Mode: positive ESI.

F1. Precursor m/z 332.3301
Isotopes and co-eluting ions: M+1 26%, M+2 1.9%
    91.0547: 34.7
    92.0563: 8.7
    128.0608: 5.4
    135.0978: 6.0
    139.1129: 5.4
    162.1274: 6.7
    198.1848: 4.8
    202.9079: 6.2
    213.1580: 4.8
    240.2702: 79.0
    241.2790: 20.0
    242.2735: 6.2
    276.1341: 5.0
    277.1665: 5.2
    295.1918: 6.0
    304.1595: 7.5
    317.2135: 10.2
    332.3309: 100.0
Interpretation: Tentatively Benzyl-dimethyl-tetradecylammonium, CCCCCCCCCCCCCC[N+](C)(C)Cc1ccccc1 or a related isomer (C23H42N, [M]+). Confidence 0.62. tR 1808 s. Collision energy 15.
Fragment ions: m/z 91.0547 C7H7+; m/z 162.1274 C11H16N+; m/z 240.2702 C16H34N+ (C7H8 lost); m/z 332.3309 C23H42N+ (precursor)
Candidates, with the chance of each: Benzyl-dimethyl-tetradecylammonium, CCCCCCCCCCCCCC[N+](C)(C)Cc1ccccc1 as [M]+ (62%); Piptamine(antibiotic), CCCCCCCCCCCCCCCN(C)Cc1ccccc1 as [M+H]+ (6%); N-benzylhexadecan-1-amine, CCCCCCCCCCCCCCCCNCc1ccccc1 as [M+H]+ (4%); not listed (28%)

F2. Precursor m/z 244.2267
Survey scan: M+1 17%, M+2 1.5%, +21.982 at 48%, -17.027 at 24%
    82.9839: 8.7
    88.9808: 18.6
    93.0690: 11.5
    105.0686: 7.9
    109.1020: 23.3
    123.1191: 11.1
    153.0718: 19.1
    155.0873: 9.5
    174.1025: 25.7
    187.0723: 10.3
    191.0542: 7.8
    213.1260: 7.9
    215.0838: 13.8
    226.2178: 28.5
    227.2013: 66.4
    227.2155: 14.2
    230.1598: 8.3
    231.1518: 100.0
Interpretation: Best ion formula, uncertain: C14H30NO2+. Much of the strong signal is not assigned to this ion. tR 1811 s. Collision energy 15.

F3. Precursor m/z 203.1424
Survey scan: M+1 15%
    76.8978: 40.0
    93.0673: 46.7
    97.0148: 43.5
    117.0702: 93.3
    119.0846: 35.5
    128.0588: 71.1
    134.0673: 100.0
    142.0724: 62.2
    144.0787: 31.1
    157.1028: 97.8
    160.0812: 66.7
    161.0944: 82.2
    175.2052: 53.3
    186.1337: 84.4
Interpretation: Best ion formula, uncertain: C14H19O+. This scan alone may not settle the call. Much of the strong signal is not assigned to this ion. tR 1809 s. Collision energy 15.

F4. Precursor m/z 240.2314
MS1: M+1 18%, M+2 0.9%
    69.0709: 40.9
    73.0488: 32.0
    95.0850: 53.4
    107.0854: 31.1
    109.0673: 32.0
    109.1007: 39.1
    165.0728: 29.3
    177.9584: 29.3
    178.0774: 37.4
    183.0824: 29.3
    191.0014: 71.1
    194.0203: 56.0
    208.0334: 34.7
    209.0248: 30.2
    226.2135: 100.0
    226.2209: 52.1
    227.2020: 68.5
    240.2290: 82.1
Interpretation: Best ion formula, uncertain: C15H30NO+. Possibly formed in the source. Much of the strong signal is not assigned to this ion. tR 1810 s. Collision energy 15.

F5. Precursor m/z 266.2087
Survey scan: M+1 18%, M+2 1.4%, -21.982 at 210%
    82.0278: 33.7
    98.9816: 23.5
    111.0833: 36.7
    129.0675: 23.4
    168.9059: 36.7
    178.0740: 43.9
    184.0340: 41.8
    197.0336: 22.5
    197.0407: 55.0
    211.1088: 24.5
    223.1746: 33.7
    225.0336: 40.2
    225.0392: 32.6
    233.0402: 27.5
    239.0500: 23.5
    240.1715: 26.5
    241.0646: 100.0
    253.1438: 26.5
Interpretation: Best ion formula, uncertain: C14H29NNaO2+. Another ion of the same compound would help confirm this. Much of the strong signal is not assigned to this ion. tR 1811 s. Collision energy 15.

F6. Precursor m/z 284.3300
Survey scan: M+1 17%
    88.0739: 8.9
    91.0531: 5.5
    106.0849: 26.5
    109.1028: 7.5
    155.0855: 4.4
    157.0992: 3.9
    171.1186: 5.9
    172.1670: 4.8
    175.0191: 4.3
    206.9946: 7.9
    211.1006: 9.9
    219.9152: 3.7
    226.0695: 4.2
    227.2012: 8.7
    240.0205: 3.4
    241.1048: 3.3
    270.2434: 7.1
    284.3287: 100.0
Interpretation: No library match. No confident formula. tR 1807 s. Collision energy 15.

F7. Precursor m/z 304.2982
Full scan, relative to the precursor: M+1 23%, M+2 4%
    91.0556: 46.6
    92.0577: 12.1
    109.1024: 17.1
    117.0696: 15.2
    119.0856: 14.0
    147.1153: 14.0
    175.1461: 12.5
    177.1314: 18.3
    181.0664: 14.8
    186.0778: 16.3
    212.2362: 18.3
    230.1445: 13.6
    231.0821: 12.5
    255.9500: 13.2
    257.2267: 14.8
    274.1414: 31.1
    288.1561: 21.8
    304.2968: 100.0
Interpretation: Best ion formula, uncertain: C21H38N+. This scan alone may not settle the call. tR 1807 s. Collision energy 15.

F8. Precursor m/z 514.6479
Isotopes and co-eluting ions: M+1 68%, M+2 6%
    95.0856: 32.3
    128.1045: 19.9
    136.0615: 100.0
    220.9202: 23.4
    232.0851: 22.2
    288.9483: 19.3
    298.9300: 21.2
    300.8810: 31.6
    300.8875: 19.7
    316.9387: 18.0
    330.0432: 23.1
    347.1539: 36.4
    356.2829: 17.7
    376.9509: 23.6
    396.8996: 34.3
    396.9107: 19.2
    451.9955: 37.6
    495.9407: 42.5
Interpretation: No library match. No confident formula. Low-mass fragments fit 95.0856 C7H11+. tR 1806 s. Collision energy 15.

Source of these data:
Mass spectrometer: Waters SYNAPT G2-S
